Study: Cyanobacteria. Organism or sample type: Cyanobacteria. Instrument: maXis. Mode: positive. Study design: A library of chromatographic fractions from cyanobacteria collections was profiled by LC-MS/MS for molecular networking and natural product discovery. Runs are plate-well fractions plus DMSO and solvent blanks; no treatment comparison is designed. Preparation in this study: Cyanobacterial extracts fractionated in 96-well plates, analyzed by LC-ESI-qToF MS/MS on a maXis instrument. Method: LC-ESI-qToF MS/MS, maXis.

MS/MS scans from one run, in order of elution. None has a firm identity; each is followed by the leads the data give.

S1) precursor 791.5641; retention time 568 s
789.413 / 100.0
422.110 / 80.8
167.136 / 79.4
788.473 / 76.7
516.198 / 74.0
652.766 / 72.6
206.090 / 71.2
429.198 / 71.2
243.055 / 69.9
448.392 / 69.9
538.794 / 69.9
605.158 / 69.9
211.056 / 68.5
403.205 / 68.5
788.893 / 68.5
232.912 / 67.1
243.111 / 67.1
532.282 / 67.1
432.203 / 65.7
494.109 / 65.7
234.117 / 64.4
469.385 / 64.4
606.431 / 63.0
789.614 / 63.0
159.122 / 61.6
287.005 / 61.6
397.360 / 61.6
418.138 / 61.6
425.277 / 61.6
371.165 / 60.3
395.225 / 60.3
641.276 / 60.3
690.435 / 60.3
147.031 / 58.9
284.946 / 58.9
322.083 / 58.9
Ion formula probably C44H81NaO8P+. This ion alone may not settle the call.

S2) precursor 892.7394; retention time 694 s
522.594 / 100.0 "C36H76N+"
523.602 / 41.6
226.950 / 33.9
524.597 / 19.2
362.927 / 15.1
368.389 / 15.1 "C24H50NO+"
216.925 / 13.7
494.562 / 13.7 "C34H72N+"
495.573 / 13.7
582.455 / 12.1 "C37H60NO4+"
272.133 / 11.7
526.554 / 11.3 "C34H72NO2+"
207.100 / 11.1 "C12H15O3+"
367.240 / 10.3 "C28H31+"
590.324 / 10.1
357.154 / 9.9
366.233 / 9.9
390.363 / 9.9
609.385 / 9.7
890.719 / 9.7
530.521 / 9.5
569.256 / 9.5
790.794 / 9.5
243.943 / 9.3
679.902 / 9.3
352.902 / 9.1
566.903 / 9.1
242.935 / 8.9
258.982 / 8.9
286.114 / 8.9
313.070 / 8.9 "C17H13O6+"
358.106 / 8.9
579.262 / 8.9
621.470 / 8.9
890.612 / 8.9
141.064 / 8.7
Ion formula probably C57H98NO6+.

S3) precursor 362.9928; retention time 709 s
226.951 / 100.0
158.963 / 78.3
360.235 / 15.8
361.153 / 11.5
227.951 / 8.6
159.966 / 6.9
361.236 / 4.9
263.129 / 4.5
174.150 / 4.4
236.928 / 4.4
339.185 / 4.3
Likely inorganic or metal-containing ion.

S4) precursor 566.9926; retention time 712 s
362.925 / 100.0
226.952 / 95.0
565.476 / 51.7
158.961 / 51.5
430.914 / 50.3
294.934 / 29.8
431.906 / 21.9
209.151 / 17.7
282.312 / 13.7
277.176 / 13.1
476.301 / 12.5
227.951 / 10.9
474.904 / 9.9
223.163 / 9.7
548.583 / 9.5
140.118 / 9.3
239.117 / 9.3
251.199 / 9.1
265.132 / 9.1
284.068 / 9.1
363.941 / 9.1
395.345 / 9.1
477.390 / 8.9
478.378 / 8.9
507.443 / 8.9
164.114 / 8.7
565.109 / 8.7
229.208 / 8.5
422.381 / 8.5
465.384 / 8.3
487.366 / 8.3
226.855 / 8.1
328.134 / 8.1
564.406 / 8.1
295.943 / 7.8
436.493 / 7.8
Likely inorganic or metal-containing ion. A better scan would help confirm this.

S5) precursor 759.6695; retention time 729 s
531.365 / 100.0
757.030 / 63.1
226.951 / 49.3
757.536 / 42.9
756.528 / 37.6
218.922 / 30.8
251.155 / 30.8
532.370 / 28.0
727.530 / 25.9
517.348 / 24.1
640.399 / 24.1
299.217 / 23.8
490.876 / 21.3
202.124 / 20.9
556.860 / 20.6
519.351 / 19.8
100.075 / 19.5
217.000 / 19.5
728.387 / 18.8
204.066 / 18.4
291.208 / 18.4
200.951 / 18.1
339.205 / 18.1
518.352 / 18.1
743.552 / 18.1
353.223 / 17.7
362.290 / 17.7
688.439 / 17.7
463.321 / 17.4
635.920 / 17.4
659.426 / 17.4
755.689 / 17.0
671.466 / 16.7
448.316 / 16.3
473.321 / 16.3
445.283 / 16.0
Ion formula probably C50H88NaO3+. This ion alone may not settle the call. Some main peaks are unassigned, so the spectrum may be mixed.

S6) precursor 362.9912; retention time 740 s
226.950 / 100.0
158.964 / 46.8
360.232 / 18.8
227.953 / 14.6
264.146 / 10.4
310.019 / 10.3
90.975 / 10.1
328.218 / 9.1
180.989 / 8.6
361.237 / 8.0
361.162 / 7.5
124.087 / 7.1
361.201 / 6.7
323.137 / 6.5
Likely inorganic or metal-containing ion.

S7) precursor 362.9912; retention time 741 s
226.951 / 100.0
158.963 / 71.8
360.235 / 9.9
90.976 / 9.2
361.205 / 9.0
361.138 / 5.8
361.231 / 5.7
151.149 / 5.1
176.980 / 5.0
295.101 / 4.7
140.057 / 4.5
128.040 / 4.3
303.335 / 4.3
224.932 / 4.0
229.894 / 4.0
Likely inorganic or metal-containing ion.

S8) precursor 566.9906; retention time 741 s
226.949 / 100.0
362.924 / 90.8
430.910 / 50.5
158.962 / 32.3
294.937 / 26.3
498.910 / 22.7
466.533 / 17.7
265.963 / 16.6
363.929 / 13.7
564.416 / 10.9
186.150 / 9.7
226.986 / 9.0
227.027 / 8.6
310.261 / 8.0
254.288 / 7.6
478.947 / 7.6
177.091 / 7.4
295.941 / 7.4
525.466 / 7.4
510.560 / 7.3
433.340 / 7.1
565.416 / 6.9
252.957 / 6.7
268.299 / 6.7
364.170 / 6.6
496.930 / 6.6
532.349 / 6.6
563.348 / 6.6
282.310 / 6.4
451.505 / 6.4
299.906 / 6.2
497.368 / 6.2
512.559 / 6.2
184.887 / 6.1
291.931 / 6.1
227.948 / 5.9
Likely inorganic or metal-containing ion.
